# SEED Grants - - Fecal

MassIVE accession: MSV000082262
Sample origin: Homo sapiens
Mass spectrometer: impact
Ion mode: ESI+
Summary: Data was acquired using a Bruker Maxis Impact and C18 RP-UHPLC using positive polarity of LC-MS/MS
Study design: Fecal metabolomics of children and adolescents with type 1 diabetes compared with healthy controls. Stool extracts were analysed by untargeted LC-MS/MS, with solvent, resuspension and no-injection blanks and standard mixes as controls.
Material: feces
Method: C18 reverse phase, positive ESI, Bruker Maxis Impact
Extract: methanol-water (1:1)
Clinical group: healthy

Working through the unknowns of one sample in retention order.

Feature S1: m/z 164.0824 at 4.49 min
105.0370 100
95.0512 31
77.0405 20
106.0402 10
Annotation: Ion formula probably C8H10N3O+. The call may need more than this one scan. Much of the strong signal is not assigned to this ion.

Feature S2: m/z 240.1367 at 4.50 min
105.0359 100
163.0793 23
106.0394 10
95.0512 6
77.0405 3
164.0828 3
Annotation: Formula candidates: C8H22N3O3S+ 0.35.

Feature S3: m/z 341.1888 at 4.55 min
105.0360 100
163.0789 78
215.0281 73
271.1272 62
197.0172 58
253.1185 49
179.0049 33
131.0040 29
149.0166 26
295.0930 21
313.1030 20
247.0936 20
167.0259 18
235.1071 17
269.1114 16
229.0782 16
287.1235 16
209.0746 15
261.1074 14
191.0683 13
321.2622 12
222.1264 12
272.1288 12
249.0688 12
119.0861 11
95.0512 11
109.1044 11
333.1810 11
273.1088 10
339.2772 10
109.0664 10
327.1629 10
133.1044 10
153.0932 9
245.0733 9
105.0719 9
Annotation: Low-mass fragments fit 119.0861 C9H11+.

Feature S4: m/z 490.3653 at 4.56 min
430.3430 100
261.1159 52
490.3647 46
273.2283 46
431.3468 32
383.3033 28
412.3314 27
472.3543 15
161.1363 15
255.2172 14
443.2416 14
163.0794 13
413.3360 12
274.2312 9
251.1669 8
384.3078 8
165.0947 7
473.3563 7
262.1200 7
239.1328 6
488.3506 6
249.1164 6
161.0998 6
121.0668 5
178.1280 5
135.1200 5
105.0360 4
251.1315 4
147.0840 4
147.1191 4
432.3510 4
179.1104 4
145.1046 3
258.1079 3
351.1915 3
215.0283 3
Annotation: Mass differences fit H2O to 472.3543, C2H4O2 to 430.3430. Formula candidates: C28H48N3O4+ 0.15.

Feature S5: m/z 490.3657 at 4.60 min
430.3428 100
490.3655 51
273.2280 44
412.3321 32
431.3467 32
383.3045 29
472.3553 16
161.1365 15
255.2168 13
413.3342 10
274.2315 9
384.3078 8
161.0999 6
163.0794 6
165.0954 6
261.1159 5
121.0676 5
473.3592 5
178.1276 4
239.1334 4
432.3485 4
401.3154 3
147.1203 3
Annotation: Mass differences fit H2O to 472.3553, C2H4O2 to 430.3428.

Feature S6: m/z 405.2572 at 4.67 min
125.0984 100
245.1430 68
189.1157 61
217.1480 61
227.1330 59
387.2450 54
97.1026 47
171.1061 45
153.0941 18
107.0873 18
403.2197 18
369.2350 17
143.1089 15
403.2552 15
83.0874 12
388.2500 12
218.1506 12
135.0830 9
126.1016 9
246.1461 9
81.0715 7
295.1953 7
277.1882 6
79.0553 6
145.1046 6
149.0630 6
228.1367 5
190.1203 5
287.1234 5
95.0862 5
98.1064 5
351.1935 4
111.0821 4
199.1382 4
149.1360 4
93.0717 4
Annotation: Mass differences fit H2O to 387.2450, 2 H2O to 369.2350. Low-mass fragments fit 95.0862 C7H11+, 79.0553 C6H7+.

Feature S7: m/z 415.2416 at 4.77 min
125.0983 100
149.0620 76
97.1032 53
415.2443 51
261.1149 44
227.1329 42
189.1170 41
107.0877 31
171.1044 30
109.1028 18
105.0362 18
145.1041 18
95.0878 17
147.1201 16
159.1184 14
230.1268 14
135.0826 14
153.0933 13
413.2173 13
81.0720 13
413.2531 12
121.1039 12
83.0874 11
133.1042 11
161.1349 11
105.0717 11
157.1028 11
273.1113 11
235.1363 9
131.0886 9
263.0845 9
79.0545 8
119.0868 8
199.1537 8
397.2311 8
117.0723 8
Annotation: Low-mass fragments fit 79.0545 C6H7+.

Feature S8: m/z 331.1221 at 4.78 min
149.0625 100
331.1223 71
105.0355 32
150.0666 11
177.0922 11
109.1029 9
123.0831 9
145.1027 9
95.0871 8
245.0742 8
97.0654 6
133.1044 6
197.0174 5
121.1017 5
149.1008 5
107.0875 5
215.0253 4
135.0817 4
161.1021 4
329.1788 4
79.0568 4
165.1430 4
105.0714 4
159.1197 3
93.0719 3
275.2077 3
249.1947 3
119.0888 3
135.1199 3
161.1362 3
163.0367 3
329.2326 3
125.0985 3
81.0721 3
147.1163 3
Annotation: Low-mass fragments fit 121.1017 C9H13+, 97.0654 C6H9O+. Formula candidates: C16H19N4O2S+ 0.22.

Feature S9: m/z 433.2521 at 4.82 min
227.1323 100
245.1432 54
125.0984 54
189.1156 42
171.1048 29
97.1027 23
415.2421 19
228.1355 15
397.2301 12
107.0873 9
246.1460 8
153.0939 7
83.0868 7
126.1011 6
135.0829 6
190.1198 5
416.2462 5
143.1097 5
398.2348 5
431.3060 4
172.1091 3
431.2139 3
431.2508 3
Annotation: Mass differences fit H2O to 415.2421, 2 H2O to 397.2301.

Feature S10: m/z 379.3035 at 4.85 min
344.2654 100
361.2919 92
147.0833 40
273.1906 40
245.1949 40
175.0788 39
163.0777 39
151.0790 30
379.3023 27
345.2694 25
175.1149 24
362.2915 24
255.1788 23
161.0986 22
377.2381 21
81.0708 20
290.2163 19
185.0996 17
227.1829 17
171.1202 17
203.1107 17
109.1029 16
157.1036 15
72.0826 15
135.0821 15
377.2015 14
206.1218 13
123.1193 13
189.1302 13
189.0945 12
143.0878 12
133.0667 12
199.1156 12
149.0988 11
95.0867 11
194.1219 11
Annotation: Mass differences fit H2O to 361.2919, H2O + NH3 to 344.2654. Low-mass fragments fit 81.0708 C6H9+.

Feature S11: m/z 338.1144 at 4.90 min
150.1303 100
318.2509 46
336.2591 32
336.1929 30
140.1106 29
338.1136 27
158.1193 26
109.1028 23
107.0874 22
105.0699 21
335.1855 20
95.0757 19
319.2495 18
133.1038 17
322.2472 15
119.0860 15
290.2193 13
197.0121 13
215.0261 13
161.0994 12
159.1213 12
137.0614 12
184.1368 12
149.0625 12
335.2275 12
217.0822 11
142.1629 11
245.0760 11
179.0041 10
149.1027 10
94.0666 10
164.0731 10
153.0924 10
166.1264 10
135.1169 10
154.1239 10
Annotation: Low-mass fragments fit 135.1169 C10H15+, 119.0860 C9H11+, 105.0699 C8H9+.

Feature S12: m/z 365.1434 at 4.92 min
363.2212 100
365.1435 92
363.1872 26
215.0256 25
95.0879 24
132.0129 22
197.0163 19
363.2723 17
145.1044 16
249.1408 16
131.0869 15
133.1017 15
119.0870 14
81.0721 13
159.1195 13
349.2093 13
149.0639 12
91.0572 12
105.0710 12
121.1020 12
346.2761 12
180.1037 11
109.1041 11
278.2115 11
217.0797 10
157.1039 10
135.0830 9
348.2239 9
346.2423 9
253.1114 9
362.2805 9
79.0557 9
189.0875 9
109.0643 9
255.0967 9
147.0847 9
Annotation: Low-mass fragments fit 133.1017 C10H13+, 121.1020 C9H13+, 105.0710 C8H9+.

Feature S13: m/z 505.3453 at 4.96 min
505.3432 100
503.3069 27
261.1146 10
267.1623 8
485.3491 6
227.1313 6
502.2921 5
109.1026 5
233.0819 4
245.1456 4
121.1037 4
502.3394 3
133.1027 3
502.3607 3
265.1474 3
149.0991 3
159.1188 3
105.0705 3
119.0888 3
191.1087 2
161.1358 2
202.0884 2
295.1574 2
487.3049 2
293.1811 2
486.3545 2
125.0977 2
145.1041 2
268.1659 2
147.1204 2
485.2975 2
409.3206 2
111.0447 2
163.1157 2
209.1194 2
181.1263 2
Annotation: Low-mass fragments fit 111.0447 C6H7O2+, 105.0705 C8H9+.

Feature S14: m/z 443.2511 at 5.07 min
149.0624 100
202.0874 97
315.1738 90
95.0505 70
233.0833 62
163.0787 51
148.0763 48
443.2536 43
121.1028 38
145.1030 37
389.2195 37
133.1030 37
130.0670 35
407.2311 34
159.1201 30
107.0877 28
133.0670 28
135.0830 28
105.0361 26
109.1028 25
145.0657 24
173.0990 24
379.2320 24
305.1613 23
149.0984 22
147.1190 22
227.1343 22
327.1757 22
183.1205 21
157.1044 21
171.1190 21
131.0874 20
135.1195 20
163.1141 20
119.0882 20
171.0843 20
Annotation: Mass differences fit 2 H2O to 407.2311, 3 H2O to 389.2195, CH2O2 + H2O to 379.2320.

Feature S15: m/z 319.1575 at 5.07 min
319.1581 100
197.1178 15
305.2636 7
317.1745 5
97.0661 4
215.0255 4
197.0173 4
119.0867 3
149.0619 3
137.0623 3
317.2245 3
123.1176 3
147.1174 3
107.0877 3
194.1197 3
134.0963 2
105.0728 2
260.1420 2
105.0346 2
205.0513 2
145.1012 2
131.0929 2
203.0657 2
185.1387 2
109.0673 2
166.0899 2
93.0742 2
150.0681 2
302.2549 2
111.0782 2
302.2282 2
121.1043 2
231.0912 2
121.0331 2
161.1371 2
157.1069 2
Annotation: Low-mass fragments fit 147.1174 C11H15+, 145.1012 C11H13+, 134.0963 C9H12N+, 123.1176 C9H15+.

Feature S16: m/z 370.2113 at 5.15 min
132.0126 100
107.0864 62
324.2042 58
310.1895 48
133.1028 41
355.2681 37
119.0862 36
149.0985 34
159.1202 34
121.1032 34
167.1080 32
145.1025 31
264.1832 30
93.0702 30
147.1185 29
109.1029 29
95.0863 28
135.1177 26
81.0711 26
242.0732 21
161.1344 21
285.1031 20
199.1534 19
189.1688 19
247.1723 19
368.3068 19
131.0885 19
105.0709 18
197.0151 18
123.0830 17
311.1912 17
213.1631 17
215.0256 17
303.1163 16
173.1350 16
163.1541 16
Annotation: Mass differences fit CH2O2 to 324.2042, C2H4O2 to 310.1895. Low-mass fragments fit 163.1541 C6H19N4O+, 135.1177 C10H15+, 119.0862 C9H11+, 107.0864 C8H11+, 105.0709 C8H9+, 95.0863 C7H11+, 93.0702 C7H9+.
